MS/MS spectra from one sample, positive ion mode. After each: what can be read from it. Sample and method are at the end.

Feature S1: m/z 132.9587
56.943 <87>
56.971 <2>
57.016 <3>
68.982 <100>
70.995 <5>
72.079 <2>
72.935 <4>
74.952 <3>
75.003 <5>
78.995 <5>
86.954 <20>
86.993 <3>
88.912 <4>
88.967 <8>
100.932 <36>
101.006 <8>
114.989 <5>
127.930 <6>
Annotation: Reads as inorganic or metal-containing ion. (p = 0.80). tR 24.7 min.

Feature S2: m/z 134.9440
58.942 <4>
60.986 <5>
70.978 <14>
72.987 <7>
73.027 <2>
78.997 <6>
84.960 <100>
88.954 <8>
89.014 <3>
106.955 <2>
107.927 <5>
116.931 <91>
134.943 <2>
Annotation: Reads as inorganic or metal-containing ion. (p = 0.80). tR 25.0 min.

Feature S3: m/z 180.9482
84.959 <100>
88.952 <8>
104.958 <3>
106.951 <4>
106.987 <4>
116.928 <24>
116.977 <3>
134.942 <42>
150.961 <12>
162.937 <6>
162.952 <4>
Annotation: Reads as inorganic or metal-containing ion. (p = 0.80). tR 24.6 min.

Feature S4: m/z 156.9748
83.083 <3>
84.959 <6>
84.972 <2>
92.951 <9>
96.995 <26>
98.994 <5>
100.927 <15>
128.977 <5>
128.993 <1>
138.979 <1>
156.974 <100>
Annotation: Reads as inorganic or metal-containing ion. This scan alone may not settle the call. (p = 0.57). tR 24.5 min.

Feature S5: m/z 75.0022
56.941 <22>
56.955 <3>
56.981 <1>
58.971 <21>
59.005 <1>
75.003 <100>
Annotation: Reads as inorganic or metal-containing ion. This scan alone may not settle the call. (p = 0.77). tR 24.6 min.

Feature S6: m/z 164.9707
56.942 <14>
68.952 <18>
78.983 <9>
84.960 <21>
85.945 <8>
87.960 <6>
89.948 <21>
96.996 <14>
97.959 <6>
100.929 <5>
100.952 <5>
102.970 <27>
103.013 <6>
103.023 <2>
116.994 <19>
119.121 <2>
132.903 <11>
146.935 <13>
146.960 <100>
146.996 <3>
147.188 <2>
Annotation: Reads as inorganic or metal-containing ion. (p = 0.80). tR 24.6 min.

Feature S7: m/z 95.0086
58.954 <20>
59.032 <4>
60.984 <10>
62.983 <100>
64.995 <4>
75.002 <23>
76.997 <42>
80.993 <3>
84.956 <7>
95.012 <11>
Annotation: Precursor loses HF to 75.002, CH4O to 62.983. tR 24.7 min.

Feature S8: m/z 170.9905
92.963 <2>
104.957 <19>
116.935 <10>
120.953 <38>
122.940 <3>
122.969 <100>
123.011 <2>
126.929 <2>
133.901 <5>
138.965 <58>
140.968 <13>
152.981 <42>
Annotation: Reads as inorganic or metal-containing ion. (p = 0.80). tR 24.5 min.

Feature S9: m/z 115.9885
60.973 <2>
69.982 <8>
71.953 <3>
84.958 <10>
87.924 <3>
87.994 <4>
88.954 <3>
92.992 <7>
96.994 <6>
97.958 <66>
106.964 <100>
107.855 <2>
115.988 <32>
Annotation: Reads as inorganic or metal-containing ion. (p = 0.80). tR 24.6 min.

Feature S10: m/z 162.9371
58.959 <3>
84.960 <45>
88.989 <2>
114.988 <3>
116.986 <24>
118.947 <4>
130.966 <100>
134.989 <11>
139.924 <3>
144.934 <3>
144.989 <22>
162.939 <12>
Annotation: Reads as inorganic or metal-containing ion. (p = 0.80). tR 24.6 min.

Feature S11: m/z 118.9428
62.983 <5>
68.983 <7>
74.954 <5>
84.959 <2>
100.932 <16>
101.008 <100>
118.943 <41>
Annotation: Reads as inorganic or metal-containing ion. (p = 0.80). tR 25.0 min.

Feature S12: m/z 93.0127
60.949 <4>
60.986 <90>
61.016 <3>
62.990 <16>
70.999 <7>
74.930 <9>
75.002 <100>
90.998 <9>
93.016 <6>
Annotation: Precursor loses H2O to 75.002, CH4O to 60.986. tR 24.8 min.

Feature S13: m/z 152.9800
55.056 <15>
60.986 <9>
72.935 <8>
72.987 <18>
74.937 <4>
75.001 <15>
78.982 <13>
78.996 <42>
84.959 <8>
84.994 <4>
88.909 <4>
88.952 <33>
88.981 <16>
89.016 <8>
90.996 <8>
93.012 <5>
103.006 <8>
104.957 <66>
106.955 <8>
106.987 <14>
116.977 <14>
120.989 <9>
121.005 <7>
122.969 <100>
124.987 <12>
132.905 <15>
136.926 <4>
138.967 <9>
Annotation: Reads as inorganic or metal-containing ion. (p = 0.80). tR 24.6 min.

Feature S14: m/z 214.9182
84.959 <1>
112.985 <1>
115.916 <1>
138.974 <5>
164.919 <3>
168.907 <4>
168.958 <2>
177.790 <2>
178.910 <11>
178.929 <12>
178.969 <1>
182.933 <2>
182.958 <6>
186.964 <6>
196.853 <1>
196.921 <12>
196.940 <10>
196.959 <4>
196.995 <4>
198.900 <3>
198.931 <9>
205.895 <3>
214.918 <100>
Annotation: Reads as inorganic or metal-containing ion. This scan alone may not settle the call. (p = 0.78). tR 24.6 min.

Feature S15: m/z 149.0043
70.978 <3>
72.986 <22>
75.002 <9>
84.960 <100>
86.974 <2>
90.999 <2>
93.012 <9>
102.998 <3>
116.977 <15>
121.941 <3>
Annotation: Reads as inorganic or metal-containing ion. (p = 0.80). tR 24.8 min.

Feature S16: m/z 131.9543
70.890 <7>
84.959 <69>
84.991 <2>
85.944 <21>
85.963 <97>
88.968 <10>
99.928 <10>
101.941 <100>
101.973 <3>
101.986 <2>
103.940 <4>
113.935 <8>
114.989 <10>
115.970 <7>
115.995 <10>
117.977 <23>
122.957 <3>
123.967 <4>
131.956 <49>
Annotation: Reads as inorganic or metal-containing ion. (p = 0.80). tR 24.5 min.

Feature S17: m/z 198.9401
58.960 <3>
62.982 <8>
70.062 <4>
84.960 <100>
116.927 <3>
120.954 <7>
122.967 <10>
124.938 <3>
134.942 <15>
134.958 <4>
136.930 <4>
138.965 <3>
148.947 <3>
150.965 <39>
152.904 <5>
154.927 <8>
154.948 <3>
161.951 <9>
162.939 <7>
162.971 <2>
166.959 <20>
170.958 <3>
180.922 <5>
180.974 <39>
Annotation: Reads as inorganic or metal-containing ion. (p = 0.80). tR 25.0 min.

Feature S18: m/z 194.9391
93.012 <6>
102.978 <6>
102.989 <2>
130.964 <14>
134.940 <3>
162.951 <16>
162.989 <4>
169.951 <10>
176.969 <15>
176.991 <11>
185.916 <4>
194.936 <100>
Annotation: Reads as inorganic or metal-containing ion. This scan alone may not settle the call. (p = 0.75). tR 24.8 min.

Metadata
Species: Mus musculus
MS platform: 6545 Q-TOF LC/MS
Study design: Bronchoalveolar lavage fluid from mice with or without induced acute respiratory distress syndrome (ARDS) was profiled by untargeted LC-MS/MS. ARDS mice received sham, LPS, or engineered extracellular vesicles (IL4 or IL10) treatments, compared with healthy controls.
Latitude and longitude as deposited: 40.00 N, 83.02 W
Material: bronchoalveolar lavage fluid
Health: ARDS
Extract: chloroform-methanol-water (1:3:1)
Treatment: ARDS, sham treatment
Project: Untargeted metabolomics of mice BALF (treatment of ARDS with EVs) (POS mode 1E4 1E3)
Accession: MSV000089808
